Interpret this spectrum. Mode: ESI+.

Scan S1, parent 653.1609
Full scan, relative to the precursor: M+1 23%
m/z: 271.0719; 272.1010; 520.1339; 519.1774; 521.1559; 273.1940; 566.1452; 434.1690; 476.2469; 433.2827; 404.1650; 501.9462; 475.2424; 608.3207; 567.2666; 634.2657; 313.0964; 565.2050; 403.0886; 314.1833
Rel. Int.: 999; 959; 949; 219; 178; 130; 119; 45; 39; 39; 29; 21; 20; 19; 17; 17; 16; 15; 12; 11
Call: Ion formula probably C29H31O17+. The selected precursor is its M+2 isotope peak. RT = 2911 s CE 35.

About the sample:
Listed for the study as a whole: Petroselinum crispum, blank sample
Mass spectrometer: LTQ-FT (Thermo Fisher Scientific)
Sample metadata: tissue: root; cultivar: Paramount; treatment: cultivation shelf grown
Study: LC-MS analysis of parsley
